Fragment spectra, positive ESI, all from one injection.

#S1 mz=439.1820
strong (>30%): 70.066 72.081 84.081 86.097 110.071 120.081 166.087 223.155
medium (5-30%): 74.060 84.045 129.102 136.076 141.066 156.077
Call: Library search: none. Ranked ion formulas (unconfirmed): C19H27N4O8+ (score 0.30, explains 100%). Small ions: 166.087 C9H12NO2+, 156.077 C6H10N3O2+, 141.066 C6H9N2O2+, 136.076 C8H10NO+, 120.081 C8H10N+, 110.071 C5H8N3+, 86.097 C5H12N+, 84.081 C5H10N+, 84.045 C4H6NO+, 74.060 C3H8NO+, 72.081 C4H10N+, 70.066 C4H8N+. Possible markers: 136.076 (tyrosine immonium), 120.081 (phenylalanine immonium), 110.071 (histidine immonium). Retention 72 s.

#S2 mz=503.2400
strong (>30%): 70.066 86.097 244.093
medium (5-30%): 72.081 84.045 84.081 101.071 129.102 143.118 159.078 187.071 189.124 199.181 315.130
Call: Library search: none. No confident formula. Small ions: 143.118 C7H15N2O+, 101.071 C4H9N2O+, 86.097 C5H12N+, 84.081 C5H10N+, 84.045 C4H6NO+, 72.081 C4H10N+, 70.066 C4H8N+. Possible markers: 86.097 (leucine or isoleucine immonium), 84.081 (lysine or pipecolate immonium), 84.045 (glutamate or glutamine fragment). Retention 74 s.

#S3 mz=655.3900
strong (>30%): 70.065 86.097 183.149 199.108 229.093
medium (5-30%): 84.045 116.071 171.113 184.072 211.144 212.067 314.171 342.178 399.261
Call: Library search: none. No confident formula. Small ions: 171.113 C8H15N2O2+, 116.071 C5H10NO2+, 86.097 C5H12N+, 84.045 C4H6NO+, 70.065 C4H8N+. Possible markers: 70.065 (proline immonium). Retention 150 s.

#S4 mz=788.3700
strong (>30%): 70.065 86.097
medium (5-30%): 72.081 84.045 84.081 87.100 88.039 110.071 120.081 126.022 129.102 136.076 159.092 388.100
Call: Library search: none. No confident formula. Small ions: 159.092 C10H11N2+, 136.076 C8H10NO+, 120.081 C8H10N+, 110.071 C5H8N3+, 88.039 C3H6NO2+, 86.097 C5H12N+, 84.081 C5H10N+, 84.045 C4H6NO+, 72.081 C4H10N+, 70.065 C4H8N+. Possible markers: 136.076 (tyrosine immonium), 110.071 (histidine immonium), 86.097 (leucine or isoleucine immonium). Retention 222 s.

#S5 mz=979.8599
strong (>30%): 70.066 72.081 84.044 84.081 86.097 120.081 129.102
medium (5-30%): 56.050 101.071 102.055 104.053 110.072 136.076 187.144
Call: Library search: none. No confident formula. Small ions: 136.076 C8H10NO+, 120.081 C8H10N+, 110.072 C5H8N3+, 102.055 C4H8NO2+, 101.071 C4H9N2O+, 86.097 C5H12N+, 84.081 C5H10N+, 84.044 C4H6NO+, 72.081 C4H10N+, 70.066 C4H8N+, 56.050 C3H6N+. Possible markers: 136.076 (tyrosine immonium), 120.081 (phenylalanine immonium), 110.072 (histidine immonium). Retention 242 s.

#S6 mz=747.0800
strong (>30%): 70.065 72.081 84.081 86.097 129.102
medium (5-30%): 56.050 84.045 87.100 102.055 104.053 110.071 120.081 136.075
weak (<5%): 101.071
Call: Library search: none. No confident formula. Small ions: 120.081 C8H10N+, 110.071 C5H8N3+, 102.055 C4H8NO2+, 86.097 C5H12N+, 84.081 C5H10N+, 84.045 C4H6NO+, 72.081 C4H10N+, 70.065 C4H8N+, 56.050 C3H6N+. Possible markers: 120.081 (phenylalanine immonium), 110.071 (histidine immonium), 86.097 (leucine or isoleucine immonium). Retention 271 s.

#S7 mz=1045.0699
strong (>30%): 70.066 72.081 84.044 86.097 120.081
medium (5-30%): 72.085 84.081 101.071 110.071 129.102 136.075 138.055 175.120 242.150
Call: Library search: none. No confident formula. Small ions: 120.081 C8H10N+, 110.071 C5H8N3+, 101.071 C4H9N2O+, 86.097 C5H12N+, 84.081 C5H10N+, 84.044 C4H6NO+, 72.081 C4H10N+, 70.066 C4H8N+. Possible markers: 120.081 (phenylalanine immonium), 86.097 (leucine or isoleucine immonium), 84.081 (lysine or pipecolate immonium). Retention 303 s.

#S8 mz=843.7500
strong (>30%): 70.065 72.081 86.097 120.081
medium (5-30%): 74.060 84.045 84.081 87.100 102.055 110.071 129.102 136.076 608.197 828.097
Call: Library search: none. No confident formula. Small ions: 136.076 C8H10NO+, 120.081 C8H10N+, 110.071 C5H8N3+, 102.055 C4H8NO2+, 86.097 C5H12N+, 84.081 C5H10N+, 84.045 C4H6NO+, 74.060 C3H8NO+, 72.081 C4H10N+, 70.065 C4H8N+. Possible markers: 120.081 (phenylalanine immonium), 86.097 (leucine or isoleucine immonium), 84.081 (lysine or pipecolate immonium). Retention 334 s.

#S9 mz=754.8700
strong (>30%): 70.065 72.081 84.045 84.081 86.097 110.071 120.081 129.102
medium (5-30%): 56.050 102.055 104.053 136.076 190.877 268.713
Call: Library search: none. No confident formula. Small ions: 136.076 C8H10NO+, 120.081 C8H10N+, 110.071 C5H8N3+, 102.055 C4H8NO2+, 86.097 C5H12N+, 84.081 C5H10N+, 84.045 C4H6NO+, 72.081 C4H10N+, 70.065 C4H8N+, 56.050 C3H6N+. Possible markers: 136.076 (tyrosine immonium), 120.081 (phenylalanine immonium), 110.071 (histidine immonium). Retention 718 s.

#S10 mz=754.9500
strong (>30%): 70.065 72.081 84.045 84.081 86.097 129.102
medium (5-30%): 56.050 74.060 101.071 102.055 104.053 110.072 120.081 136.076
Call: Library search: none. No confident formula. Small ions: 136.076 C8H10NO+, 120.081 C8H10N+, 102.055 C4H8NO2+, 101.071 C4H9N2O+, 86.097 C5H12N+, 84.081 C5H10N+, 84.045 C4H6NO+, 74.060 C3H8NO+, 72.081 C4H10N+, 70.065 C4H8N+, 56.050 C3H6N+. Possible markers: 86.097 (leucine or isoleucine immonium), 84.081 (lysine or pipecolate immonium), 84.045 (glutamate or glutamine fragment). Retention 720 s.

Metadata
Sample origin: Mus musculus
Mass spectrometer: Q Exactive
Study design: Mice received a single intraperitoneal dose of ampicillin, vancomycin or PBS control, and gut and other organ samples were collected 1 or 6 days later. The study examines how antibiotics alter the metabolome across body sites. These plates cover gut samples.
This injection: material: jejunum; method: reverse phase C18, positive ESI, Q Exactive; extract: methanol-water (1:1)
Data set: ABX 3D Mouse Plates 1-16
Tags: 3DMouse
